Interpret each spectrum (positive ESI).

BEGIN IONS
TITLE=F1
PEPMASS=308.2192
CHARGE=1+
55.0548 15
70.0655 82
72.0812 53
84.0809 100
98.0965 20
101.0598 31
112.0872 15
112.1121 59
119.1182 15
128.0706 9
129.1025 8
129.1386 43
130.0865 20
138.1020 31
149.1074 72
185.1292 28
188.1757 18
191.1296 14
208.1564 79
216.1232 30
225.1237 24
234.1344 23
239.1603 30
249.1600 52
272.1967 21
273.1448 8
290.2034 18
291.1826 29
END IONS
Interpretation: Tentative composition C13H30N3O5+. A better scan would help confirm this. Retention 19 s.
Fragment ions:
- 272.1967 = C13H26N3O3+ (loss of 2 H2O)
- 239.1603 = C9H23N2O5+ (loss of C4H7N)
- 234.1344 = C10H20NO5+ (loss of C3H10N2)
- 216.1232 = C10H18NO4+ (loss of C3H12N2O)
- 208.1564 = C12H20N2O+•
- 188.1757 = C9H22N3O+ (loss of C4H8O4)
- 149.1074 = C9H13N2+ (loss of C4H17NO5)
- 138.1020 = C7H12N3+ (loss of C6H18O5)
- 130.0865 = C6H12NO2+ (loss of C7H18N2O3)
- 129.1386 = C7H17N2+ (loss of C6H13NO5)
- 129.1025 = C6H13N2O+ (loss of C7H17NO4)
- 128.0706 = C6H10NO2+ (loss of C7H20N2O3)
- 119.1182 = C5H15N2O+ (loss of C8H15NO4)
- 112.1121 = C7H14N+ (loss of C6H16N2O5)
- 112.0872 = C5H10N3+ (loss of C8H20O5)
- 101.0598 = C5H9O2+
- 98.0965 = C6H12N+
- 84.0809 = C5H10N+
- 72.0812 = C4H10N+
- 70.0655 = C4H8N+
- 55.0548 = C4H7+

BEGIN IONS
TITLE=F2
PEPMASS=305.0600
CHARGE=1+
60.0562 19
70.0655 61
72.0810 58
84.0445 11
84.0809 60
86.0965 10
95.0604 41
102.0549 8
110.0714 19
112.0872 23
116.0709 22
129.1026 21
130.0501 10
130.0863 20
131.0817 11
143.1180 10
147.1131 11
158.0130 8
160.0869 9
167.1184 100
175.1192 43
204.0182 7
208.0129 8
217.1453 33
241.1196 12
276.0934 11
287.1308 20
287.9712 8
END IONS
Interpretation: Fragments with one fitting formula: 131.0817 C5H11N2O2+, 130.0501 C5H8NO3+, 116.0709 C5H10NO2+, 102.0549 C4H8NO2+, 95.0604 C5H7N2+, 86.0965 C5H12N+, 84.0809 C5H10N+, 84.0445 C4H6NO+, 72.0810 C4H10N+, 70.0655 C4H8N+. Commonly read as 84.0809 (lysine or pipecolate immonium), 70.0655 (proline immonium), though other structures fit. Retention 19 s.

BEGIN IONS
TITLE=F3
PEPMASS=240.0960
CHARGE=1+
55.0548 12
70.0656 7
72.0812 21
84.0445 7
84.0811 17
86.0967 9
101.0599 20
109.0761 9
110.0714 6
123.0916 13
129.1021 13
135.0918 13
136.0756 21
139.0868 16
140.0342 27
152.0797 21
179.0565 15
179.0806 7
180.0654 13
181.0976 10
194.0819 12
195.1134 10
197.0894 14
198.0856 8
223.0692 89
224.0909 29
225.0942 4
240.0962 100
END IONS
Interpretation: Precursor loses NH3 to 223.0692, HNCO to 197.0894. Fragments with one fitting formula: 140.0342 C6H6NO3+, 139.0868 C7H11N2O+, 123.0916 C7H11N2+, 110.0714 C5H8N3+, 109.0761 C6H9N2+, 101.0599 C5H9O2+, 86.0967 C5H12N+, 84.0811 C5H10N+, 84.0445 C4H6NO+, 72.0812 C4H10N+, 70.0656 C4H8N+, 55.0548 C4H7+. Commonly read as 84.0811 (lysine or pipecolate immonium), though other structures fit. Retention 22 s.

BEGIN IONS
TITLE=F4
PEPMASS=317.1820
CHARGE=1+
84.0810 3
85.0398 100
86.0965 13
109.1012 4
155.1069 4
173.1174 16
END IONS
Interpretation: Formula candidates: C13H25N4O5+ (score 0.65, explains 73%). If right, neutral C13H24N4O5, [M+H]+. Under C13H25N4O5+: fragments: 173.1174 C9H17O3+, 86.0965 C5H12N+, 85.0398 C3H5N2O+. Retention 135 s.

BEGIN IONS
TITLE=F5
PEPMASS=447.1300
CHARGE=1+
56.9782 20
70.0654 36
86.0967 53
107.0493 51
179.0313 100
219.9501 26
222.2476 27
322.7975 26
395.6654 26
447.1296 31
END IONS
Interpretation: Fragments with one fitting formula: 107.0493 C7H7O+, 86.0967 C5H12N+, 70.0654 C4H8N+. Commonly read as 86.0967 (leucine or isoleucine immonium), 70.0654 (proline immonium), though other structures fit. Retention 177 s.

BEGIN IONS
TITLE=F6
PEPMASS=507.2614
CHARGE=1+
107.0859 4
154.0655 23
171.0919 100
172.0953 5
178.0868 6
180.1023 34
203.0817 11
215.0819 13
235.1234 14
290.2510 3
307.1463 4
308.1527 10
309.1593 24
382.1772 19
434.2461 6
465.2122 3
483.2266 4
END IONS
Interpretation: Tentative composition C28H35N4O5+. Retention 239 s.
Fragment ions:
- 382.1772 = C21H24N3O4+ (loss of C7H11NO)
- 309.1593 = C19H21N2O2+ (loss of C9H14N2O3)
- 308.1527 = C19H20N2O2+•
- 235.1234 = C16H15N2+
- 215.0819 = C12H11N2O2+
- 203.0817 = C11H11N2O2+
- 180.1023 = C10H14NO2+
- 178.0868 = C10H12NO2+
- 171.0919 = C11H11N2+
- 154.0655 = C11H8N+

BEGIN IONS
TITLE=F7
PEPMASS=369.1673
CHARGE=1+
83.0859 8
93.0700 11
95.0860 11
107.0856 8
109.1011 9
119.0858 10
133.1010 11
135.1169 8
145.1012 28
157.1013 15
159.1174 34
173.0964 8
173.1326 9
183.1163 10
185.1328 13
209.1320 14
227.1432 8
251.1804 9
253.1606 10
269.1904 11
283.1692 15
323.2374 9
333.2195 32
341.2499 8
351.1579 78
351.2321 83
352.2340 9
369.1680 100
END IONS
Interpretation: Ion C20H26NaO5+, likely [M+Na]+ of C20H26O5; structure open. Retention 277 s.
Fragment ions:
- 369.1680 = C20H26NaO5+ precursor
- 351.1579 = C20H24NaO4+ (loss of H2O)
- 283.1692 = C19H23O2+ (loss of CH3NaO3)
- 251.1804 = C19H23+ (loss of CH3NaO5)
- 227.1432 = C16H19O+ (loss of C4H7NaO4)
- 209.1320 = C16H17+ (loss of C4H9NaO5)
- 185.1328 = C14H17+ (loss of C6H9NaO5)
- 183.1163 = C14H15+ (loss of C6H11NaO5)
- 173.1326 = C13H17+ (loss of C7H9NaO5)
- 173.0964 = C12H13O+ (loss of C8H13NaO4)
- 159.1174 = C12H15+
- 157.1013 = C12H13+
- 145.1012 = C11H13+
- 135.1169 = C10H15+
- 133.1010 = C10H13+
- 119.0858 = C9H11+
- 109.1011 = C8H13+
- 107.0856 = C8H11+
- 95.0860 = C7H11+
- 93.0700 = C7H9+
- 83.0859 = C6H11+

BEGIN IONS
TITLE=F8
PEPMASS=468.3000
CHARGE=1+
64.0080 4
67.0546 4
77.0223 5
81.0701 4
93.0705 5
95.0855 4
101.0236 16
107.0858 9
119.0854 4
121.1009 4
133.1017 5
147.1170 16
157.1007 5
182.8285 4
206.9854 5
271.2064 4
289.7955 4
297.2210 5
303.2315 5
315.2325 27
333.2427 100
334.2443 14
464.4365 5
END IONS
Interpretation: Fragments with one fitting formula: 157.1007 C12H13+, 147.1170 C11H15+, 107.0858 C8H11+, 101.0236 C4H5O3+, 93.0705 C7H9+. Retention 291 s.

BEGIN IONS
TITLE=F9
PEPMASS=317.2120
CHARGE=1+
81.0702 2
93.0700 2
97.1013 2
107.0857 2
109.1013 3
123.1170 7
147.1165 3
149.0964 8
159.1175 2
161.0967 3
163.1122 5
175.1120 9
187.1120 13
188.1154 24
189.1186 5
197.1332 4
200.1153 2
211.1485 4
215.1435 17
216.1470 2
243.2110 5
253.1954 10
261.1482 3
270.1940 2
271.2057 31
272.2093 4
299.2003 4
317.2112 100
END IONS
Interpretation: Ion C20H29O3+, likely [M+H]+ of C20H28O3; structure open. Retention 366 s.
Fragment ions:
- 317.2112 = C20H29O3+ precursor
- 299.2003 = C20H27O2+ (loss of H2O)
- 271.2057 = C19H27O+ (loss of CH2O2)
- 261.1482 = C16H21O3+ (loss of C4H8)
- 253.1954 = C19H25+ (loss of CH2O2 + H2O)
- 243.2110 = C18H27+ (loss of C2H2O3)
- 215.1435 = C15H19O+ (loss of C5H10O2)
- 211.1485 = C16H19+ (loss of C4H10O3)
- 197.1332 = C15H17+ (loss of C5H12O3)
- 187.1120 = C13H15O+ (loss of C7H14O2)
- 175.1120 = C12H15O+ (loss of C8H14O2)
- 163.1122 = C11H15O+ (loss of C9H14O2)
- 161.0967 = C11H13O+ (loss of C9H16O2)
- 159.1175 = C12H15+ (loss of C8H14O3)
- 149.0964 = C10H13O+ (loss of C10H16O2)
- 147.1165 = C11H15+ (loss of C9H14O3)
- 123.1170 = C9H15+ (loss of C11H14O3)
- 109.1013 = C8H13+
- 107.0857 = C8H11+
- 97.1013 = C7H13+
- 93.0700 = C7H9+
- 81.0702 = C6H9+

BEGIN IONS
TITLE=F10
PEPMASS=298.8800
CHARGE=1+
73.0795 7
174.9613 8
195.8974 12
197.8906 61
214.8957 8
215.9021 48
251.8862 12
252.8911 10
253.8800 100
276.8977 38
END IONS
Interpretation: Reads as inorganic or metal-containing ion. Retention 735 s.

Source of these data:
Organism or sample type: Rattus norvegicus
Acquired on: Q Exactive
Preparation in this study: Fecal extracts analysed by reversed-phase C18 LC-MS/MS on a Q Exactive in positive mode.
Material: feces
Setting: normal light-dark cycle
Treatment: control diet
Title: ONR Primary - Rat - fecal
Tags: ONR, Stool, metabolomics, sleep, GNPS
Repository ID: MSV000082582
